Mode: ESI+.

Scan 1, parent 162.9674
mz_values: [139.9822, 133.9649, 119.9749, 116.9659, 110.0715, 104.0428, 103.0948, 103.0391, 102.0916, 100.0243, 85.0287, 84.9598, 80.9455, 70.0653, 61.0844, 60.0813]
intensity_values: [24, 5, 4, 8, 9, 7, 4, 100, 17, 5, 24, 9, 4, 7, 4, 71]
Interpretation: Likely inorganic or metal-containing ion. A better scan would help confirm this. (p = 0.78). Eluted at 15 s.

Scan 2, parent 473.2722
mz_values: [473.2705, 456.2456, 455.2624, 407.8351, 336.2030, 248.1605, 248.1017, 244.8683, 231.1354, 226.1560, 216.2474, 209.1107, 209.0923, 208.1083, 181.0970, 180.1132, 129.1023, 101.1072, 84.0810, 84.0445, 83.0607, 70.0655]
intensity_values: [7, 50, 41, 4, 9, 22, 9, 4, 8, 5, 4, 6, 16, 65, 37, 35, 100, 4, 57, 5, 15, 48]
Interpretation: Ion formula probably C20H37N6O7+. (p = 0.90). Eluted at 26 s.
Peak formulas, by exact mass: 473.2705: precursor | 456.2456: C20H34N5O7+ loss of NH3 | 455.2624: C20H35N6O6+ loss of H2O | 248.1605: C10H22N3O4+ | 231.1354: C11H15N6+ | 226.1560: C11H20N3O2+ | 209.0923: C10H13N2O3+ | 208.1083: C10H14N3O2+ | 181.0970: C9H13N2O2+ | 180.1132: C9H14N3O+ | 129.1023: C6H13N2O+ | 101.1072: C5H13N2+ | 84.0810: C5H10N+ | 84.0445: C4H6NO+ | 83.0607: C4H7N2+ | 70.0655: C4H8N+

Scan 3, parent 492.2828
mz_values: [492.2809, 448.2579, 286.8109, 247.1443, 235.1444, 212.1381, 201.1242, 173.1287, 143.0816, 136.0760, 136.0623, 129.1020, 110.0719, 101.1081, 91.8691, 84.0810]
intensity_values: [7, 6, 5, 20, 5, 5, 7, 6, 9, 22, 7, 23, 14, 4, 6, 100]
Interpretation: Low-mass fragments fit 173.1287 C8H17N2O2+, 143.0816 C6H11N2O2+, 136.0760 C8H10NO+, 136.0623 C5H6N5+, 129.1020 C6H13N2O+, 110.0719 C5H8N3+, 84.0810 C5H10N+. Possible markers: 136.0760 (tyrosine immonium), 84.0810 (lysine or pipecolate immonium). Eluted at 30 s.

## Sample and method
Organism listed for the study: Bacteria
Mass spectrometer: Q Exactive
Strain: JB232
Title: Cheese culture extracts 20190516
MassIVE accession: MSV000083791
